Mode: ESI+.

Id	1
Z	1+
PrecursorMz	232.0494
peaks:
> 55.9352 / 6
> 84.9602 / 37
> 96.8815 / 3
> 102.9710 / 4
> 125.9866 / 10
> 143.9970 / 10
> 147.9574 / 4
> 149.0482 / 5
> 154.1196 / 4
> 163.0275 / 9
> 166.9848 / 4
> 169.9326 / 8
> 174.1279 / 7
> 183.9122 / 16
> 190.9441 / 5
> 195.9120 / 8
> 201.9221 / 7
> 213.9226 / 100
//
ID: Reads as inorganic or metal-containing ion. Eluted at 4.8 min.

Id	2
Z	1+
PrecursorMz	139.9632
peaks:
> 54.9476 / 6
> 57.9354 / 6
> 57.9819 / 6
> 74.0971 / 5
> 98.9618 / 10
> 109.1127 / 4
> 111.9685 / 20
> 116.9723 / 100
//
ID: Reads as inorganic or metal-containing ion. Eluted at 4.9 min.

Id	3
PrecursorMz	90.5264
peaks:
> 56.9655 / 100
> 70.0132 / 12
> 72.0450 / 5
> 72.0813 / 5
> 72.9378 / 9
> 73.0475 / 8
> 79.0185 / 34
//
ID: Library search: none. No formula scored well. Eluted at 5.2 min.

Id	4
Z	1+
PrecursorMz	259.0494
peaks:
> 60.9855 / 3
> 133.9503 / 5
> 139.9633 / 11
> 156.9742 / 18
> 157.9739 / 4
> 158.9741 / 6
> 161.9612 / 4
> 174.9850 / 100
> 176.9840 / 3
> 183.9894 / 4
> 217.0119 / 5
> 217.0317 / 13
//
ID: Reads as inorganic or metal-containing ion. Eluted at 5.2 min.

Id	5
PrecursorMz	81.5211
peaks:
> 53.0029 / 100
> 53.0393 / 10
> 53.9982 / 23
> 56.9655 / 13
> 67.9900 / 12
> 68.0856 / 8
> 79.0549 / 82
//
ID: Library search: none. No formula scored well. Eluted at 5.3 min.

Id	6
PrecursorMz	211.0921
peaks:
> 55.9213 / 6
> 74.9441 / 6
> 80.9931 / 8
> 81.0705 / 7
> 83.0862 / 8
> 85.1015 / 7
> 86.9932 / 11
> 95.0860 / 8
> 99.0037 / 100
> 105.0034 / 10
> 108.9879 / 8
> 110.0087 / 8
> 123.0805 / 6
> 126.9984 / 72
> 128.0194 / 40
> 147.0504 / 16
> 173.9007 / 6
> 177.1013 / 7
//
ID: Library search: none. No formula scored well. Low-mass fragments fit 95.0860 C7H11+, 85.1015 C6H13+, 83.0862 C6H11+, 81.0705 C6H9+. Eluted at 5.5 min.

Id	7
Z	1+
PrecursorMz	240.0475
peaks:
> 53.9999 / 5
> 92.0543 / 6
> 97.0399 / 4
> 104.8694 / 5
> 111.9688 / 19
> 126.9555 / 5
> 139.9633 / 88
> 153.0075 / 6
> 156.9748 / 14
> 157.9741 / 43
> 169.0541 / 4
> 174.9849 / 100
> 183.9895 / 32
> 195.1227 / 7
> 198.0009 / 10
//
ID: Reads as inorganic or metal-containing ion. Eluted at 5.8 min.

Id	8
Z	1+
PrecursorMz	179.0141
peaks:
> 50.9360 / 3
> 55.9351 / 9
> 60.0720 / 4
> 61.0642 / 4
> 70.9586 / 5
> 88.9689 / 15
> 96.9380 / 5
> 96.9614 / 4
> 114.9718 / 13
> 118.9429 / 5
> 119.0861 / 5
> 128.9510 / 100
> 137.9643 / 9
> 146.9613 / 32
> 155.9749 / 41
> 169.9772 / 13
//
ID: Reads as inorganic or metal-containing ion. Eluted at 5.9 min.

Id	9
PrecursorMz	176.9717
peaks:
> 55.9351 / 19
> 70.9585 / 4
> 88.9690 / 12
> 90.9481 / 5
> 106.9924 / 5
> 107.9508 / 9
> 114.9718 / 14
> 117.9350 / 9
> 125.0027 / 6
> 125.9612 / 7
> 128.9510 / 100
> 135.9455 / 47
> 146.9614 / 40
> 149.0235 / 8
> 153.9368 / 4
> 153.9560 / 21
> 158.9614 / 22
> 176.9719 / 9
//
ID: Reads as inorganic or metal-containing ion. Eluted at 5.9 min.

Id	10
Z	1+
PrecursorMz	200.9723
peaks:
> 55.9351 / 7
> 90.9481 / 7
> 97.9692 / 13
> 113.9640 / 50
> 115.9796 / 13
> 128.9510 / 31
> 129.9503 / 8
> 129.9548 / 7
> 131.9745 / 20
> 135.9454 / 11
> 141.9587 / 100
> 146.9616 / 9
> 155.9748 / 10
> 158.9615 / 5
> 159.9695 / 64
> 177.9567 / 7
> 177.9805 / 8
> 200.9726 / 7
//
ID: Reads as inorganic or metal-containing ion. Eluted at 6.0 min.

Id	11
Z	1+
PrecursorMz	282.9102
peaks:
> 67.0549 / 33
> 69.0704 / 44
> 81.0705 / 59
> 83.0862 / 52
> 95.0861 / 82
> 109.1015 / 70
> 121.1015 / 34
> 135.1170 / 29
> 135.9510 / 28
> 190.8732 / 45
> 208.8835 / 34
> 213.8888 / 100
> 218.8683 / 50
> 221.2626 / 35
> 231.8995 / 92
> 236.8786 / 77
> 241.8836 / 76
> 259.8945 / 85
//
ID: Reads as inorganic or metal-containing ion. Eluted at 6.2 min.

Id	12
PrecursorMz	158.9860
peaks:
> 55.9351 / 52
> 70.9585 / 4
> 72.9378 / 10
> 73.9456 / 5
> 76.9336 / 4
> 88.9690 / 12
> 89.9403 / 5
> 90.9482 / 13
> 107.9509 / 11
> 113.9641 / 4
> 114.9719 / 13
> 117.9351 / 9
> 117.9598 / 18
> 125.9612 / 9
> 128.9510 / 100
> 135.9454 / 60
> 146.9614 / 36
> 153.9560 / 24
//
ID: Reads as inorganic or metal-containing ion. Eluted at 6.2 min.

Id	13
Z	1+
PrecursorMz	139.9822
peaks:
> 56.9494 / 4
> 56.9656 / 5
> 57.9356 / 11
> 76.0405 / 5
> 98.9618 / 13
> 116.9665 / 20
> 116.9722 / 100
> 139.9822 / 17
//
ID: Reads as inorganic or metal-containing ion. Eluted at 6.2 min.

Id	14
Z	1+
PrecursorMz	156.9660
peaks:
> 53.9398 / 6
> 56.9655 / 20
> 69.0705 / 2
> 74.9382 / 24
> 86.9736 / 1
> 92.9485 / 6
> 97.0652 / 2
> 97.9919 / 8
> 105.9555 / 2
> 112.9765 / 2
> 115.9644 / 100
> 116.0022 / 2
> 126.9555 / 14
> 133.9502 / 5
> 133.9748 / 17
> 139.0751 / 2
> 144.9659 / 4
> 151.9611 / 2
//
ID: Reads as inorganic or metal-containing ion. Eluted at 6.4 min.

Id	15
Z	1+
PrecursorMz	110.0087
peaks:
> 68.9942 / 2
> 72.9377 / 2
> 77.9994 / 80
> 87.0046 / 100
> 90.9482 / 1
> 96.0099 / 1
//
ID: Reads as magnesium adduct ion (MgC3H4NO2+). Eluted at 6.7 min.

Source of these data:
Mass spectrometer: Q Exactive
Method: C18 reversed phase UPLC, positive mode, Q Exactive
Run type: blank
Project: Massive Cotton pos gutcontent faeces
Repository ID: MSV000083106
